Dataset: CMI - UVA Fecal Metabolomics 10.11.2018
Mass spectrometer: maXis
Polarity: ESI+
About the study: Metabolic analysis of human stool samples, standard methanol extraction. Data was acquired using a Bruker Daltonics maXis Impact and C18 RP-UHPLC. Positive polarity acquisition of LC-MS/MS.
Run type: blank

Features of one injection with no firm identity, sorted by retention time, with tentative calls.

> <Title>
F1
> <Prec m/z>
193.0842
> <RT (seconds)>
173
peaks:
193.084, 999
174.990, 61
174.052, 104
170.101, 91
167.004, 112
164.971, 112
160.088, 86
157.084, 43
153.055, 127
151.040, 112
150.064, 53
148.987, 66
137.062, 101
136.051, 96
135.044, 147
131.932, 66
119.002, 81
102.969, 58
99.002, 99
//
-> Ion formula probably C9H14NaO3+. This ion alone may not settle the call.

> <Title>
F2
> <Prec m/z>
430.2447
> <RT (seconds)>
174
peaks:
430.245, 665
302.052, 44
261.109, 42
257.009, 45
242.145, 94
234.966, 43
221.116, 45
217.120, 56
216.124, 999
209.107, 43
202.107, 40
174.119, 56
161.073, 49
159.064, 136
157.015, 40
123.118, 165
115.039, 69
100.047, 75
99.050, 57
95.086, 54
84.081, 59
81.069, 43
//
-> [M+H]+ of C21H35NO8, probably COC(=O)CCC(=O)OCCN1C(C)(C)CC(OC(=O)CCC(=O)OC)CC1(C)C. This scan alone may not settle the call.
Chance of each structure for C21H35NO8 [M+H]+: COC(=O)CCC(=O)OCCN1C(C)(C)CC(OC(=O)CCC(=O)OC)CC1(C)C 0.73 | other 0.27
Peak formulas, by exact mass: 84.081 C5H10N+ tetrahydropyridinium (piperidine type) | 95.086 C7H11+ | 115.039 C5H7O3+ (piece *C(=O)CCC(=O)OC) | 123.118 C9H15+ | 159.064 C7H11O4+ (piece *CCOC(=O)CCC(=O)OC) | 216.124 C10H18NO4+ | 430.245 C21H36NO8+ (precursor)

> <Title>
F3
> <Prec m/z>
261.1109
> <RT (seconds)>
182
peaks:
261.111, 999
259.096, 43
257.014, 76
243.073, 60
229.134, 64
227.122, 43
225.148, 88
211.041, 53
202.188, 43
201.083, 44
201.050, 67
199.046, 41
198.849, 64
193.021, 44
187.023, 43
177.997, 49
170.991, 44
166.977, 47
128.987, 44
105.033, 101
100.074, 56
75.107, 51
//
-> Ion formula probably C13H18NaO4+. This ion alone may not settle the call.

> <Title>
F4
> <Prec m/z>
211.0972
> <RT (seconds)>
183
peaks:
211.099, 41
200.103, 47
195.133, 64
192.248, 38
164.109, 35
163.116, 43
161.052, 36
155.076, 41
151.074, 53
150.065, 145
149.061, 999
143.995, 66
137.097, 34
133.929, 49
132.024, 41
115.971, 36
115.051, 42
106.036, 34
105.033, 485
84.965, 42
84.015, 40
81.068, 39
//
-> [M+H]+ of C11H14O4, probably 2-(2-Hydroxyethoxy)ethyl benzoate, O=C(OCCOCCO)c1ccccc1. Likely class: Benzene and substituted derivatives. This scan alone may not settle the call.
Chance of each structure for C11H14O4 [M+H]+: 2-(2-Hydroxyethoxy)ethyl benzoate, O=C(OCCOCCO)c1ccccc1 0.77 | other 0.23
Peak formulas, by exact mass: 105.033 C7H5O+ benzoyl | 149.061 C9H9O2+ (piece *CCOC(=O)c1ccccc1) | 211.099 C11H15O4+ (precursor)

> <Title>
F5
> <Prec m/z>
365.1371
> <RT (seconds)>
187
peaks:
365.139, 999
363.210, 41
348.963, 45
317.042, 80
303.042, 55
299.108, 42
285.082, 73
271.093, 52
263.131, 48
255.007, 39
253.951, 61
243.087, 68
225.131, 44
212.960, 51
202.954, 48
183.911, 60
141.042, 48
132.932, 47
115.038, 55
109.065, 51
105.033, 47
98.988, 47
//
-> Ion formula probably C20H22NaO5+. This ion alone may not settle the call.

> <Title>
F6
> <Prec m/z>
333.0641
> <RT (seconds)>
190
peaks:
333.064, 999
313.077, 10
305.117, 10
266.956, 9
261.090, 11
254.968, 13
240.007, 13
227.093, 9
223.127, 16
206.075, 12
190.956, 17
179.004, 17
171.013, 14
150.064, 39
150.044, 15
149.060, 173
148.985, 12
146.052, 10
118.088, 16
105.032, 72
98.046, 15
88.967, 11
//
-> [M+Na]+ of C12H14N4O4S; best candidate, uncertain: Sulfadimethoxine, COc1cc(NS(=O)(=O)c2ccc(N)cc2)nc(OC)n1. This ion alone may not settle the call.
Peak formulas, by exact mass: 88.967 H2NaO2S+ | 105.032 C5H6NaO+ | 149.060 C9H9O2+ loss of C3H5N4NaO2S | 206.075 C10H12N3S+ loss of C2H2NNaO4 | 227.093 C12H11N4O+ loss of H3NaO3S | 333.064 C12H14N4NaO4S+ (precursor)

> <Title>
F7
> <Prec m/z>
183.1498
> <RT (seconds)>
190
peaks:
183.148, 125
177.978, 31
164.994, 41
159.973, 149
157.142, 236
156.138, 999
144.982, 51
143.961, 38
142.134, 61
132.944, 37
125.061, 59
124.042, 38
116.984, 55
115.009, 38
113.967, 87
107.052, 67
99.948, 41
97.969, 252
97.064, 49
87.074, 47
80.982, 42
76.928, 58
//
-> Ion C10H19N2O+, likely [M+H]+ of C10H18N2O; structure open. This scan alone may not settle the call.
Peak formulas, by exact mass: 97.064 C6H9O+ loss of C4H10N2 | 156.138 C9H18NO+ loss of HCN | 183.148 C10H19N2O+ (precursor)

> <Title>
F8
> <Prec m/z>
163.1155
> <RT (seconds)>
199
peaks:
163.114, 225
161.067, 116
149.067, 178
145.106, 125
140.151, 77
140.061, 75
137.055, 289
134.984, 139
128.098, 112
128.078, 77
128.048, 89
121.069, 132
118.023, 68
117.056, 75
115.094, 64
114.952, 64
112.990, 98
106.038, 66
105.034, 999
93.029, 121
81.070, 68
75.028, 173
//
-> Ion formula probably C8H19OS+. This scan alone may not settle the call. Some main peaks are unassigned, so the spectrum may be mixed.

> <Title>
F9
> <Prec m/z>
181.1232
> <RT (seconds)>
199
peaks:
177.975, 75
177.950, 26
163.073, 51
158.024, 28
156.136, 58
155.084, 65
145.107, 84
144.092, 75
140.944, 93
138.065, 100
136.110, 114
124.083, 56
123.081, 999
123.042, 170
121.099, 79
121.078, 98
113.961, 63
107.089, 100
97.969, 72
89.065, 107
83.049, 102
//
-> Ion C11H17O2+, likely [M+H]+ of C11H16O2; structure open.
Peak formulas, by exact mass: 83.049 C5H7O+ loss of C6H10O | 123.081 C8H11O+ loss of C3H6O

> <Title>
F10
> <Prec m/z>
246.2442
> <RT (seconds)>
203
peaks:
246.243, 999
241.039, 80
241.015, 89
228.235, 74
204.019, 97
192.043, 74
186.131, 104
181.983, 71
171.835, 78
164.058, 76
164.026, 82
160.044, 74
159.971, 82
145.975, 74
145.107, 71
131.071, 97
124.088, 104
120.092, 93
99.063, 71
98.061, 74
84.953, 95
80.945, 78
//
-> Ion formula probably C14H32NO2+. This scan alone may not settle the call.

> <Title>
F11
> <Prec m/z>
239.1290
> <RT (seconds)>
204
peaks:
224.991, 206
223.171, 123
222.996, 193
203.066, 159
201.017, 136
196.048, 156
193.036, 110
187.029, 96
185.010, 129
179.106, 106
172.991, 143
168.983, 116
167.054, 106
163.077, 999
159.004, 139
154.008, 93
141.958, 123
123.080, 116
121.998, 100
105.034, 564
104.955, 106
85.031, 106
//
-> Ion C13H19O4+, likely [M+H]+ of C13H18O4; structure open. Some main peaks are unassigned, so the spectrum may be mixed.

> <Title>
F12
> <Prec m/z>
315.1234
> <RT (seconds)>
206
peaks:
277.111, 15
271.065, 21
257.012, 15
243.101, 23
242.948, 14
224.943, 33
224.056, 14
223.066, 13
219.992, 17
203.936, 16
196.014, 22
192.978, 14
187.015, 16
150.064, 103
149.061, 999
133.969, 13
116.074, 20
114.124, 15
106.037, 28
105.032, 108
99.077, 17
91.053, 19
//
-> [M+H]+ of C18H18O5; a weak lead is Diethylene glycol dibenzoate, O=C(OCCOCCOC(=O)c1ccccc1)c1ccccc1 or something close to it. This scan alone may not settle the call.
Chance of each structure for C18H18O5 [M+H]+: Diethylene glycol dibenzoate, O=C(OCCOCCOC(=O)c1ccccc1)c1ccccc1 0.46 | other 0.54
Peak formulas, by exact mass: 149.061 C9H9O2+ loss of C9H10O3

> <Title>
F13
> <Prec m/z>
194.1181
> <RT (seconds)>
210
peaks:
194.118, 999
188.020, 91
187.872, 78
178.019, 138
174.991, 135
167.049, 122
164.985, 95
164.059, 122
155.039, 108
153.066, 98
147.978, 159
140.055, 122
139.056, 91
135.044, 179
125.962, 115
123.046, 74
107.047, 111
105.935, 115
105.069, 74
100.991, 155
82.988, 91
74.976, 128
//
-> Ion formula probably C11H16NO2+.

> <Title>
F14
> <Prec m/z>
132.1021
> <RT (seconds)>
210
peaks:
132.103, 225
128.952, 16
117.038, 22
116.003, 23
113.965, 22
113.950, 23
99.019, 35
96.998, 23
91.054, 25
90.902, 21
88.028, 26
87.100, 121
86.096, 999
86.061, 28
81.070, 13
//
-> [M+H]+ of C6H13NO2; a weak lead is Leucine, CC(C)CC(N)C(=O)O or something close to it. Likely class: Carboxylic acids and derivatives. This scan alone may not settle the call.
Chance of each structure for C6H13NO2 [M+H]+: Leucine, CC(C)CC(N)C(=O)O 0.57 | Isoleucine, CCC(C)C(N)C(=O)O 0.06 | other 0.37
Peak formulas, by exact mass: 86.096 C5H12N+ loss of CH2O2 | 132.103 C6H14NO2+ (precursor)

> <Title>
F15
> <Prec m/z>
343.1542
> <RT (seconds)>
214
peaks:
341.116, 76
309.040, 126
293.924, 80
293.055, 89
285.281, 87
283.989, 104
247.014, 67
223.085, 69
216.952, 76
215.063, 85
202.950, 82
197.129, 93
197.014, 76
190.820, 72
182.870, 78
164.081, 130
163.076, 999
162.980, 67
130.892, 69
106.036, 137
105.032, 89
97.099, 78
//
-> [M+H]+ of C20H22O5; best candidate, uncertain: Di(propylene glycol) dibenzoate, CC(COCC(C)OC(=O)c1ccccc1)OC(=O)c1ccccc1.
Chance of each structure for C20H22O5 [M+H]+: Di(propylene glycol) dibenzoate, CC(COCC(C)OC(=O)c1ccccc1)OC(=O)c1ccccc1 0.52 | other 0.48
Peak formulas, by exact mass: 163.076 C10H11O2+ loss of C10H12O3

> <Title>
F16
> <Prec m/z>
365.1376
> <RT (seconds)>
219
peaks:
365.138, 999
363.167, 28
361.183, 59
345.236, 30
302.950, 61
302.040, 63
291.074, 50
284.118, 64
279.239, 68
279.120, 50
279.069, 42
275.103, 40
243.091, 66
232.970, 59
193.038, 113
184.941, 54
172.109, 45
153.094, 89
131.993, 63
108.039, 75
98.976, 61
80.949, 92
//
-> Ion formula probably C20H22NaO5+. This scan alone may not settle the call.

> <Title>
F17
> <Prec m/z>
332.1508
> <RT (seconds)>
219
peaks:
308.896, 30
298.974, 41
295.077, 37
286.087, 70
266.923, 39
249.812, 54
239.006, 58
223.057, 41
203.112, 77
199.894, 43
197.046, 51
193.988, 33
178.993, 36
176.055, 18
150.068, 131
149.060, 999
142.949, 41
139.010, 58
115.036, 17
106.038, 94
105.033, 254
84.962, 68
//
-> Ion formula C18H22NO5+; adduct and structure open. This scan alone may not settle the call.
Peak formulas, by exact mass: 105.033 C7H5O+ | 149.060 C9H9O2+ loss of C9H13NO3 | 150.068 C9H10O2+• | 197.046 C9H9O5+ loss of C9H13N

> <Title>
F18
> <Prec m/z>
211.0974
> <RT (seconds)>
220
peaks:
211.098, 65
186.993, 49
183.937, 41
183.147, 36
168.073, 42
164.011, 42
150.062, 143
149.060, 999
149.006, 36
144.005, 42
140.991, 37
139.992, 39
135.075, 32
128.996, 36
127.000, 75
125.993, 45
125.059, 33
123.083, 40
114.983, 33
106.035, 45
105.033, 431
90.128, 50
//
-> [M+H]+ of C11H14O4; best candidate, uncertain: 2-(2-Hydroxyethoxy)ethyl benzoate, O=C(OCCOCCO)c1ccccc1. Likely class: Benzene and substituted derivatives. This scan alone may not settle the call.
Chance of each structure for C11H14O4 [M+H]+: 2-(2-Hydroxyethoxy)ethyl benzoate, O=C(OCCOCCO)c1ccccc1 0.66 | other 0.34
Peak formulas, by exact mass: 105.033 C7H5O+ loss of C4H10O3 | 149.060 C9H9O2+ loss of C2H6O2 | 211.098 C11H15O4+ (precursor)

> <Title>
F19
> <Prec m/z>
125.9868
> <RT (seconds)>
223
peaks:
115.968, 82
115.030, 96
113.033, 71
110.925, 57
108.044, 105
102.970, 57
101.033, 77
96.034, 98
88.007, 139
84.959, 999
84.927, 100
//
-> Reads as calcium adduct ion (CaC3H4NO2+). This scan alone may not settle the call.

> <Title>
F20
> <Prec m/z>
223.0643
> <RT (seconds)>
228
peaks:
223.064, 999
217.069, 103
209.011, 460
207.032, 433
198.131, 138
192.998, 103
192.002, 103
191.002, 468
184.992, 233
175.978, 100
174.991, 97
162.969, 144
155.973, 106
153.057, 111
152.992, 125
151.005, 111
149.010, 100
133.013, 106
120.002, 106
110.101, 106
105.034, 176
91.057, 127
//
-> Ion formula probably C9H19S3+. This scan alone may not settle the call. Some main peaks are unassigned, so the spectrum may be mixed.

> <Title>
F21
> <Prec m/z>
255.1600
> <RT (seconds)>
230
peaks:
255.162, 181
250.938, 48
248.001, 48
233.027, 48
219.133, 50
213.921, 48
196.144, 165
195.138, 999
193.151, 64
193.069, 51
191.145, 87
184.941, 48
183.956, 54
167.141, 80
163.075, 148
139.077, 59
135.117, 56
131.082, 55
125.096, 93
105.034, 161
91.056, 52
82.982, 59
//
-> Ion formula probably C14H23O4+.
Peak formulas, by exact mass: 105.034 C7H5O+ loss of C7H18O3 | 125.096 C8H13O+ loss of C6H10O3 | 135.117 C10H15+ loss of C4H8O4 | 195.138 C12H19O2+ loss of C2H4O2 | 255.162 C14H23O4+ (precursor)

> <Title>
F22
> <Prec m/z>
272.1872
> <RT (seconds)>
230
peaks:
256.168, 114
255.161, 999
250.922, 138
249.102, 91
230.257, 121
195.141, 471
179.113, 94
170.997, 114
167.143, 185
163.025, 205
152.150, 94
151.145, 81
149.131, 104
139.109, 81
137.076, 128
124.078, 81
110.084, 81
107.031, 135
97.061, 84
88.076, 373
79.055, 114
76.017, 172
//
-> Losses from the precursor: NH3 to 255.161. By mass alone: 88.076 C4H10NO+, 79.055 C6H7+.
